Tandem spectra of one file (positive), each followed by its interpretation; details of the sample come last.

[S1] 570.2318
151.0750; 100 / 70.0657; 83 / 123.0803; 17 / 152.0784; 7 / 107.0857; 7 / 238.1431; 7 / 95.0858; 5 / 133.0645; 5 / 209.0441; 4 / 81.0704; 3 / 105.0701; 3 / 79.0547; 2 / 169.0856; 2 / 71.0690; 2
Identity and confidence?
Small ions: 151.0750 C9H11O2+, 123.0803 C8H11O+, 107.0857 C8H11+, 95.0858 C7H11+. RT 40.4 min.

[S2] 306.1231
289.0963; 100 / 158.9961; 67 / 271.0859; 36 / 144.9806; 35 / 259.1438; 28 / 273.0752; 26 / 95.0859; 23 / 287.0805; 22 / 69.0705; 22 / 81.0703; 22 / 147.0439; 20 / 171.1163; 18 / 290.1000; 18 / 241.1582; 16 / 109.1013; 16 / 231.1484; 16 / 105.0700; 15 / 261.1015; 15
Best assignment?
Small ions: 171.1163 C13H15+, 109.1013 C8H13+, 105.0700 C8H9+, 95.0859 C7H11+. RT 40.4 min.

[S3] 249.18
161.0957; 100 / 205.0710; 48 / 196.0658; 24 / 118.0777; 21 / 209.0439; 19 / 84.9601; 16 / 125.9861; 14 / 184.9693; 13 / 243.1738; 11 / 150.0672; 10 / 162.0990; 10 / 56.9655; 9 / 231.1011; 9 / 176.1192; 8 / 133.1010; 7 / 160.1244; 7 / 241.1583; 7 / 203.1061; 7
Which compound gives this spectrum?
No annotation. RT 40.4 min.

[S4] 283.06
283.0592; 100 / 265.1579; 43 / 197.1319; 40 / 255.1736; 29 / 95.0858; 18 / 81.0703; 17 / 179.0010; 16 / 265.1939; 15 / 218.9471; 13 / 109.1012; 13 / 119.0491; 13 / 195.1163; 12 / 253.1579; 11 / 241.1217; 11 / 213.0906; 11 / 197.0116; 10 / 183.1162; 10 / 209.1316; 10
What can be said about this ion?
Unassigned. RT 40.4 min.

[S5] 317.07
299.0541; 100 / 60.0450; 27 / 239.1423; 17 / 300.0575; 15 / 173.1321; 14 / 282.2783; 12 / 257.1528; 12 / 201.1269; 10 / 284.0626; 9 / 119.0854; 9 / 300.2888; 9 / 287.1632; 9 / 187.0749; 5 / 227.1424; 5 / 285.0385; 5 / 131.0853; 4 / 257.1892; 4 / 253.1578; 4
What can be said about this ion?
Small ions: 119.0854 C9H11+. RT 40.4 min.

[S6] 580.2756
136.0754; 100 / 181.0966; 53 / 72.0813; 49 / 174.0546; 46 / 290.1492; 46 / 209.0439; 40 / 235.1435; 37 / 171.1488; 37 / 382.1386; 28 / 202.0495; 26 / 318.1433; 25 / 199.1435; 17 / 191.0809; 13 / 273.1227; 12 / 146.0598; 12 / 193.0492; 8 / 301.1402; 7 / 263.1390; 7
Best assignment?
Small ions: 171.1488 C9H19N2O+, 136.0754 C8H10NO+. Possible markers: 136.0754 (tyrosine immonium). RT 40.4 min.

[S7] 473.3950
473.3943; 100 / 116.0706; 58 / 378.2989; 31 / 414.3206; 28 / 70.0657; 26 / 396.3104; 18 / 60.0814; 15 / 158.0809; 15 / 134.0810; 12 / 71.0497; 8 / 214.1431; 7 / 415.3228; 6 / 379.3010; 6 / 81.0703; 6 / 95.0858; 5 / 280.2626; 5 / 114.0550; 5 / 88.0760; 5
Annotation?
Small ions: 158.0809 C7H12NO3+, 134.0810 C5H12NO3+, 116.0706 C5H10NO2+, 114.0550 C5H8NO2+, 95.0858 C7H11+, 88.0760 C4H10NO+. RT 40.4 min.

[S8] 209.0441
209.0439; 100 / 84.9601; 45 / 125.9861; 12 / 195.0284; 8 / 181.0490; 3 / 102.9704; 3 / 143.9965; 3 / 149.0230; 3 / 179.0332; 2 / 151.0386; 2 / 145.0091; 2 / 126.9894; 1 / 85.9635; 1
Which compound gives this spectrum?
Reads as inorganic or metal-containing ion. RT 40.5 min.

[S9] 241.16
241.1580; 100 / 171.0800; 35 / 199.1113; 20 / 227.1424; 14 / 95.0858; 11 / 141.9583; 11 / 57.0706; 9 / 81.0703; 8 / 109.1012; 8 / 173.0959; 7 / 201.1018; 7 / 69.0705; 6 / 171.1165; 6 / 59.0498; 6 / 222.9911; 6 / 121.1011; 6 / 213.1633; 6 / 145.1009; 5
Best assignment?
Small ions: 171.1165 C13H15+, 145.1009 C11H13+, 109.1012 C8H13+, 95.0858 C7H11+. RT 40.5 min.

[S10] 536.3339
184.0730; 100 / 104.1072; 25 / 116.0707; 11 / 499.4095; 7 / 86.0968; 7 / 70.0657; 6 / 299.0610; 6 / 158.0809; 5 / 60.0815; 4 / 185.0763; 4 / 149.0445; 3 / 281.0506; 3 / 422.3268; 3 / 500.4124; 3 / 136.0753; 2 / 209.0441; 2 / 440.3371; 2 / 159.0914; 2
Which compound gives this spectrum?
Small ions: 158.0809 C7H12NO3+, 116.0707 C5H10NO2+, 104.1072 C5H14NO+. Possible markers: 104.1072 (choline). RT 40.5 min.

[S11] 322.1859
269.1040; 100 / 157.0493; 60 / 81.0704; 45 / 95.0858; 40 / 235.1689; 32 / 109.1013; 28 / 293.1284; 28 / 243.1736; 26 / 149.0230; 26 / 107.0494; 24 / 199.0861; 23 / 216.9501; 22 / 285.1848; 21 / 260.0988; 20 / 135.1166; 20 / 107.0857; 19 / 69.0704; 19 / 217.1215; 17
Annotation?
Small ions: 109.1013 C8H13+, 107.0857 C8H11+, 107.0494 C7H7O+, 95.0858 C7H11+. RT 40.5 min.

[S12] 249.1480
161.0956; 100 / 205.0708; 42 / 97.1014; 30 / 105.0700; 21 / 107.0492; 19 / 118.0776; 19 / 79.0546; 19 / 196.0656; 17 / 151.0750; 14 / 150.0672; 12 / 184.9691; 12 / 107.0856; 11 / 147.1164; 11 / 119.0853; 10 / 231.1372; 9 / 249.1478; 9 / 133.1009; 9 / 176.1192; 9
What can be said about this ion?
Small ions: 161.0956 C11H13O+, 147.1164 C11H15+, 133.1009 C10H13+, 119.0853 C9H11+, 107.0856 C8H11+, 107.0492 C7H7O+, 105.0700 C8H9+, 97.1014 C7H13+. RT 40.5 min.

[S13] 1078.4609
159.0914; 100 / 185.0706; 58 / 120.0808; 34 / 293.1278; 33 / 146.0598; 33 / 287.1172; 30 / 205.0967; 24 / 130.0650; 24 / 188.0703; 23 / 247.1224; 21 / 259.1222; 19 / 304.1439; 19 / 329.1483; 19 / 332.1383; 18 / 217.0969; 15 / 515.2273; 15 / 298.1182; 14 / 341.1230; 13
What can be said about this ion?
Small ions: 159.0914 C10H11N2+, 130.0650 C9H8N+, 120.0808 C8H10N+. Possible markers: 159.0914 (tryptophan immonium), 130.0650 (indole methylene), 120.0808 (phenylalanine immonium). RT 40.5 min.

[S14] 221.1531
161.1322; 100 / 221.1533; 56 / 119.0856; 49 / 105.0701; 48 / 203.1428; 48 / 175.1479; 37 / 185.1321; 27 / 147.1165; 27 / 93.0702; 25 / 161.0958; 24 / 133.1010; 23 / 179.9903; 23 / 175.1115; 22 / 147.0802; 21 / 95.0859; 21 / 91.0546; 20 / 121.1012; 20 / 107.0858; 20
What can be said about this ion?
Small ions: 161.1322 C12H17+, 147.1165 C11H15+, 133.1010 C10H13+, 119.0856 C9H11+, 107.0858 C8H11+, 105.0701 C8H9+, 95.0859 C7H11+. RT 40.5 min.

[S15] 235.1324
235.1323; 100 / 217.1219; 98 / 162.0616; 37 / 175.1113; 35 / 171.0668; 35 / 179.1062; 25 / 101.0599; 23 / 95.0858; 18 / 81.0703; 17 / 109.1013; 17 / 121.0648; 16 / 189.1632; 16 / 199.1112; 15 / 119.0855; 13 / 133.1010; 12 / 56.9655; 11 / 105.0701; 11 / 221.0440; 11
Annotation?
Small ions: 133.1010 C10H13+, 121.0648 C8H9O+, 119.0855 C9H11+, 109.1013 C8H13+, 105.0701 C8H9+, 101.0599 C5H9O2+, 95.0858 C7H11+. RT 40.5 min.

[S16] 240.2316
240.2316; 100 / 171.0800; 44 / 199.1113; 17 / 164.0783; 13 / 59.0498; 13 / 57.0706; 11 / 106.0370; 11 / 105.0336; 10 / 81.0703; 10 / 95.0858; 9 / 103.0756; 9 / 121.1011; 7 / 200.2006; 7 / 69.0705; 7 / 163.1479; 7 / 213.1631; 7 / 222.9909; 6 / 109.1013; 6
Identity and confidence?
Small ions: 109.1013 C8H13+, 95.0858 C7H11+. RT 40.5 min.

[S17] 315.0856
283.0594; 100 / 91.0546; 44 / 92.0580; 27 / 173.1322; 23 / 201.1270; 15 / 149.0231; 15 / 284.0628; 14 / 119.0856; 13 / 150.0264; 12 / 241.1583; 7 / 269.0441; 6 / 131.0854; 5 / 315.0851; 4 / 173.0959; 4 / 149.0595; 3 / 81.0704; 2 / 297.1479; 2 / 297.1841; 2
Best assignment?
Small ions: 131.0854 C10H11+, 119.0856 C9H11+. RT 40.6 min.

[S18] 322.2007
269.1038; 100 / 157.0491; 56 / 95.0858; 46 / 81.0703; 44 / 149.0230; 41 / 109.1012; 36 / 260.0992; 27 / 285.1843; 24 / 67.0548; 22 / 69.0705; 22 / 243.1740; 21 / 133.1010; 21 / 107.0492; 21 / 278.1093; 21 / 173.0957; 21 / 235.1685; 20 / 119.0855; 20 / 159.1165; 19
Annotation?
Small ions: 159.1165 C12H15+, 157.0491 C7H9O4+, 133.1010 C10H13+, 119.0855 C9H11+, 109.1012 C8H13+, 107.0492 C7H7O+, 95.0858 C7H11+. RT 40.6 min.

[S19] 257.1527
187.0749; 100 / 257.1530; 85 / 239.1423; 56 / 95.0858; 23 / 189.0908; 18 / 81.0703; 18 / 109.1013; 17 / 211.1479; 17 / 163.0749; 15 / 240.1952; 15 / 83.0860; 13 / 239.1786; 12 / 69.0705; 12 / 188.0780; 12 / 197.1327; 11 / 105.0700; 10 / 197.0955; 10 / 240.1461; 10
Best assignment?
Small ions: 109.1013 C8H13+, 105.0700 C8H9+, 95.0858 C7H11+. RT 40.6 min.

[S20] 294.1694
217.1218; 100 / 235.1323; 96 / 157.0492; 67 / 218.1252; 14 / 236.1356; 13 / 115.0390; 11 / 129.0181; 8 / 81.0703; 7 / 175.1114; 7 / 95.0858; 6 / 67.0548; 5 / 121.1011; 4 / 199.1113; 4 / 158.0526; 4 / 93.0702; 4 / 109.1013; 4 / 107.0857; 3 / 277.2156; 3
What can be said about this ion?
Small ions: 157.0492 C7H9O4+, 129.0181 C5H5O4+, 115.0390 C5H7O3+, 95.0858 C7H11+. RT 40.6 min.

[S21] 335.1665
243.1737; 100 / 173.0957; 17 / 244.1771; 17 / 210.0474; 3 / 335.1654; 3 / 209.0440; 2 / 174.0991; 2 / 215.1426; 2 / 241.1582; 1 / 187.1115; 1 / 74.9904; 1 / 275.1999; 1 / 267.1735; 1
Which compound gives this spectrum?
No confident match or formula. RT 40.6 min.

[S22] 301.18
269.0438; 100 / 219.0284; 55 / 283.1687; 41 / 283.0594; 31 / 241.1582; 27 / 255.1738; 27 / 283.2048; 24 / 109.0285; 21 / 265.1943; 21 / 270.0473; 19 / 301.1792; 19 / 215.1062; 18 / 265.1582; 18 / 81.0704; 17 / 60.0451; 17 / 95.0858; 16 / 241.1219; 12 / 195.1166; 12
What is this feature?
Likely calcium adduct ion: CaC11H30N2O3Na+. RT 40.6 min.

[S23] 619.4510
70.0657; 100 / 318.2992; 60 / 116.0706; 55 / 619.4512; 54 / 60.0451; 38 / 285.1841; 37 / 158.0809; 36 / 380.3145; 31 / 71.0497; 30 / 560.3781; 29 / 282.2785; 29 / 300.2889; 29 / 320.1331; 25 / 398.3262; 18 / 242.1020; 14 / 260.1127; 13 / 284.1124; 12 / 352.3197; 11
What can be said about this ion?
Small ions: 158.0809 C7H12NO3+, 116.0706 C5H10NO2+. RT 40.6 min.

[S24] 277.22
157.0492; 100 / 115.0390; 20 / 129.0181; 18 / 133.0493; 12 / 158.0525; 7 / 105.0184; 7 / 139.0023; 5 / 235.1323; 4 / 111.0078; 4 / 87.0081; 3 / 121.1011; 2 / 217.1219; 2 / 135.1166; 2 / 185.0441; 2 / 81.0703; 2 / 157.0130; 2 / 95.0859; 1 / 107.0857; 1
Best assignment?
Not annotated. RT 40.6 min.

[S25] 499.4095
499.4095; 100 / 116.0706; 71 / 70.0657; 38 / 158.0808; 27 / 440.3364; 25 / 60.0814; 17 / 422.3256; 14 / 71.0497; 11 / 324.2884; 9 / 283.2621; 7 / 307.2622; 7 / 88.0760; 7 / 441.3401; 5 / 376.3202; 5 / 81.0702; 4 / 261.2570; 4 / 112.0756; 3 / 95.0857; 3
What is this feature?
Small ions: 158.0808 C7H12NO3+, 116.0706 C5H10NO2+, 88.0760 C4H10NO+, 81.0702 C6H9+. RT 40.6 min.

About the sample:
Sample origin: Aspergillus wentii
Acquired on: Q Exactive
Study: FAC-MS A terreus
MassIVE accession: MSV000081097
